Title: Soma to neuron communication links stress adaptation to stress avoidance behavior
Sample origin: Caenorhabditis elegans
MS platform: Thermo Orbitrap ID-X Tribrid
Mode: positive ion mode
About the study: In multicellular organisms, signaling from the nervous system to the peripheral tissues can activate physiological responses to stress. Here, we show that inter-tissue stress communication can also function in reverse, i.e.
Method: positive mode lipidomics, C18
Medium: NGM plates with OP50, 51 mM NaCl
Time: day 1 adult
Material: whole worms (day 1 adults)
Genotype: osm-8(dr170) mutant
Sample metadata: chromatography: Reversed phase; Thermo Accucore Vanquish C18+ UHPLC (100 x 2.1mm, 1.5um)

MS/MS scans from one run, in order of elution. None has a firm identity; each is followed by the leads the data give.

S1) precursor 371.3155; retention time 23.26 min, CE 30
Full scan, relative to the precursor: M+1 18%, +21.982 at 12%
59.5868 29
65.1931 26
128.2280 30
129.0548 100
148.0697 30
Ion formula C22H43O4+; adduct and structure open. A better scan would help confirm this. Much of the strong signal is not assigned to this ion.

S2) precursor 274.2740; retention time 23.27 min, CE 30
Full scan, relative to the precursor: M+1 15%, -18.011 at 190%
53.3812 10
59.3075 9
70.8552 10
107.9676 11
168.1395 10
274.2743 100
Ion formula C16H36NO2+; adduct and structure open. A better scan would help confirm this.

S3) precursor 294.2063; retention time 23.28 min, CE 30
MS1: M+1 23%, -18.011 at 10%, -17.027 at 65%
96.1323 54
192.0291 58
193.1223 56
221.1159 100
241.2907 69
Tentative composition C17H28NO3+. Much of the strong signal is not assigned to this ion.

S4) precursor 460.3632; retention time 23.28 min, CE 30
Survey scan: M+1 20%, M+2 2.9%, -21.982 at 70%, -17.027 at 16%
55.2152 14
64.2546 16
70.6673 16
98.7412 16
119.0854 54 C9H11+
129.4658 17
159.0650 100 C7H11O4+
204.7027 19
383.3169 54
Tentative composition C25H50NO6+.

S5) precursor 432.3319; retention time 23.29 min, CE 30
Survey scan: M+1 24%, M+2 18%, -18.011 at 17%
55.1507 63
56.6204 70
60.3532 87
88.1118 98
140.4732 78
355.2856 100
Tentative composition C23H46NO6+. A better scan would help confirm this. Much of the strong signal is not assigned to this ion.

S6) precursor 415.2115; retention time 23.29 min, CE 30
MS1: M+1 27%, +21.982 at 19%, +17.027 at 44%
63.2275 14
119.0855 100 C9H11+
207.4730 16
Tentative composition C24H31O6+. A better scan would help confirm this.
Chance of each structure: Schizandrin, COc1cc2c(c(OC)c1OC)-c1c(cc(OC)c(OC)c1OC)CC(C)(O)C(C)C2 as [M+H-H2O]+, p=0.21; Dimethyldibenzylidene sorbitol, Cc1ccc(C2OC3COC(c4ccc(C)c(C)c4)OC3C(C(O)CO)O2)cc1C as [M+H]+, p=0.04; CCc1ccc(C2OC3COC(c4ccc(CC)cc4)OC3C(C(O)CO)O2)cc1 as [M+H]+, p=0.03; other, p=0.72

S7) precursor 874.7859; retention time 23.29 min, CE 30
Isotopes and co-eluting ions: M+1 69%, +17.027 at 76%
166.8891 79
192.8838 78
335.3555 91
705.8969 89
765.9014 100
Tentative composition C55H104NO6+. A better scan would help confirm this. Much of the strong signal is not assigned to this ion.

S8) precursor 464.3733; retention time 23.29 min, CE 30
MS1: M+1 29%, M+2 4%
50.8180 7
52.8616 6
60.1872 6
60.5350 6
74.0963 100 C4H12N+
88.1122 13 C5H14N+
Tentative composition C28H50NO4+.

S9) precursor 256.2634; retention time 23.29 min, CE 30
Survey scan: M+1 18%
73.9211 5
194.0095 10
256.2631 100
Tentative composition C16H34NO+. May be an in-source fragment.

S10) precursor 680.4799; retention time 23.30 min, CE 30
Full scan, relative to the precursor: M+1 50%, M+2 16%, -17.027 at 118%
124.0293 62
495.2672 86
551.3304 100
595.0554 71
Tentative composition C42H67NO4P+. A better scan would help confirm this.

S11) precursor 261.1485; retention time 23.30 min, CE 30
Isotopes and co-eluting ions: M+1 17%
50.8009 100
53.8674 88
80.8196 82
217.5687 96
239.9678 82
Ion formula C16H21O3+; adduct and structure open. Another ion of the same compound would help confirm this. Much of the strong signal is not assigned to this ion.

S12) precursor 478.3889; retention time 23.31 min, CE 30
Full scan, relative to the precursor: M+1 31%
88.1119 100 C5H14N+
Ion formula C29H52NO4+; adduct and structure open. Class: Steroids and steroid derivatives. A better scan would help confirm this.

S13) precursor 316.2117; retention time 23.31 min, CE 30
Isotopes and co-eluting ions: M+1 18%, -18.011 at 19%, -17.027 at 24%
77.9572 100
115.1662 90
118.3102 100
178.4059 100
Tentative composition C16H30NO5+. A better scan would help confirm this. Much of the strong signal is not assigned to this ion.

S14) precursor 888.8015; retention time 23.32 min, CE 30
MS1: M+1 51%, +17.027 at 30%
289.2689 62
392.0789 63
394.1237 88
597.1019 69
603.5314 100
Ion formula C56H106NO6+; adduct and structure open. Much of the strong signal is not assigned to this ion.

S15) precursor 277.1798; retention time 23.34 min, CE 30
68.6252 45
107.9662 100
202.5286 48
Tentative composition C17H25O3+. Another ion of the same compound would help confirm this. Much of the strong signal is not assigned to this ion. The spectrum may be mixed.

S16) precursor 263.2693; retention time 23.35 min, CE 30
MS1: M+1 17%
67.4158 4
96.9718 3
132.1381 100 C7H18NO+
146.1540 16 C8H20NO+
Tentative composition C14H35N2O2+. A better scan would help confirm this.

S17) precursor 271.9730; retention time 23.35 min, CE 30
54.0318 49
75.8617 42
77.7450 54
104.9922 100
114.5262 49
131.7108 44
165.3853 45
Reads as salt cluster ion (C4H6NO7Na4+). A better scan would help confirm this. The spectrum may be mixed.

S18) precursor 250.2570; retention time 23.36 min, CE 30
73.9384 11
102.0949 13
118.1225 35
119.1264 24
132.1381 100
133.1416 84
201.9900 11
Formula: undetermined. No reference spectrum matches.

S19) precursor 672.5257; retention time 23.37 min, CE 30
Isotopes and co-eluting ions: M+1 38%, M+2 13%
89.0592 92 C4H9O2+
133.0860 100 C6H13O3+
173.8469 22
177.1122 26 C8H17O4+
409.0109 19
501.6967 20
Likely formula C34H70O11 ([M+NH4]+, ion C34H74NO11+). Class: Organooxygen compounds.
Chance of each structure for C34H70O11 [M+NH4]+: CCCCCCCCCCCCCCOCCOCCOCCOCCOCCOCCOCCOCCOCCOCCO, p=0.28; CCCCCCCCCCCCC(C)OCCOCCOCCOCCOCCOCCOCCOCCOCCOCCO (in silico), p=0.05; other, p=0.67

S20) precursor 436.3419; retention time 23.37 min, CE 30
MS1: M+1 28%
57.0698 9 C4H9+
71.0854 15 C5H11+
88.1120 2
104.9921 1
107.9660 1
113.1319 2
149.0231 100 C8H5O3+
150.0265 2
167.0337 24 C8H7O4+
191.0699 1
279.1592 1
Likely formula C26H42O4 ([M+NH4]+, ion C26H46NO4+).
Chance of each structure for C26H42O4 [M+NH4]+: Dinonyl phthalate, CCCCCCCCCOC(=O)c1ccccc1C(=O)OCCCCCCCCC, p=0.11; Octyl decyl phthalate, CCCCCCCCCCOC(=O)c1ccccc1C(=O)OCCCCCCCC, p=0.05; 1-O-heptyl 2-O-undecyl benzene-1,2-dicarboxylate, CCCCCCCCCCCOC(=O)c1ccccc1C(=O)OCCCCCCC, p=0.04; bis(2-ethylheptyl) benzene-1,2-dicarboxylate, CCCCCC(CC)COC(=O)c1ccccc1C(=O)OCC(CC)CCCCC, p=0.03; other, p=0.77

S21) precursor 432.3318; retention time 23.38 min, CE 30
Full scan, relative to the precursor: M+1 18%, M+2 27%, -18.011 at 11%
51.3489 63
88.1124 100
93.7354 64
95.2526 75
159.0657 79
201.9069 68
Tentative composition C23H46NO6+. A better scan would help confirm this. Much of the strong signal is not assigned to this ion.

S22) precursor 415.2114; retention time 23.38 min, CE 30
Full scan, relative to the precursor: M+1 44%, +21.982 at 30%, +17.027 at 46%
59.9712 14
119.0853 100 C9H11+
131.7730 15
221.6578 14
Tentative composition C24H31O6+. A better scan would help confirm this.
Chance of each structure: Schizandrin, COc1cc2c(c(OC)c1OC)-c1c(cc(OC)c(OC)c1OC)CC(C)(O)C(C)C2 as [M+H-H2O]+, p=0.21; Dimethyldibenzylidene sorbitol, Cc1ccc(C2OC3COC(c4ccc(C)c(C)c4)OC3C(C(O)CO)O2)cc1C as [M+H]+, p=0.04; CCc1ccc(C2OC3COC(c4ccc(CC)cc4)OC3C(C(O)CO)O2)cc1 as [M+H]+, p=0.03; other, p=0.72

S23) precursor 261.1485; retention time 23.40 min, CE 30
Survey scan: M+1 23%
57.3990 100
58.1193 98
Ion formula C16H21O3+; adduct and structure open. Another ion of the same compound would help confirm this. Much of the strong signal is not assigned to this ion.

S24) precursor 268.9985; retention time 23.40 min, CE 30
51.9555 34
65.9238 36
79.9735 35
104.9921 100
Reads as inorganic or metal-containing ion. The spectrum may be mixed.

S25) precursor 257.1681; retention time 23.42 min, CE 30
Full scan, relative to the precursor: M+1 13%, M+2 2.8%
107.8907 8
117.0110 8 C3H5N2OS+
145.0228 12
175.0903 18 C7H15N2OS+ (C6H10 lost)
257.1670 100 C13H25N2OS+ precursor
Tentative composition C13H25N2OS+. A better scan would help confirm this.

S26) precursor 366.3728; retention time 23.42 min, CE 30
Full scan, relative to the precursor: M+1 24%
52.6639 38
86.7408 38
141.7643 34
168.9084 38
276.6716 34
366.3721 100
Tentative composition C24H48NO+. A better scan would help confirm this. Much of the strong signal is not assigned to this ion.

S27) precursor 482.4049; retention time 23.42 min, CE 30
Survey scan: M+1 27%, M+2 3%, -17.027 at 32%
59.0490 2
87.0440 2
88.1117 6
89.0595 95
102.1275 4
107.0698 3
133.0857 100
134.0892 2
149.1171 2
151.0965 3
177.1120 31
195.1228 7 C8H19O5+
239.1483 7 C10H23O6+
283.1749 56 C12H27O7+
Likely formula C25H52O7 ([M+NH4]+, ion C25H56NO7+). Class: Organooxygen compounds.
Chance of each structure for C25H52O7 [M+NH4]+: CCCCCCCCCCCCCOCCOCCOCCOCCOCCOCCO, p=0.27; CCCCCCCCCCCC(C)OCCOCCOCCOCCOCCOCCO (in silico), p=0.08; other, p=0.65

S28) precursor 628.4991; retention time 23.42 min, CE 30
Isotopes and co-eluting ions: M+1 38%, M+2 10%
89.0596 96 C4H9O2+
133.0859 100 C6H13O3+
177.1122 30 C8H17O4+
294.7361 14
415.2571 16
434.9003 15
Tentatively CCCCCCCCCCCCCCOCCOCCOCCOCCOCCOCCOCCOCCOCCO or a related isomer (C32H66O10, [M+NH4]+).
Chance of each structure for C32H66O10 [M+NH4]+: CCCCCCCCCCCCCCOCCOCCOCCOCCOCCOCCOCCOCCOCCO, p=0.65; other, p=0.35

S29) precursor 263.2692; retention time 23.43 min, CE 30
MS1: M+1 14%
132.1382 100 C7H18NO+
146.1541 17 C8H20NO+
164.7181 4
174.5613 4
Tentative composition C14H35N2O2+. A better scan would help confirm this.
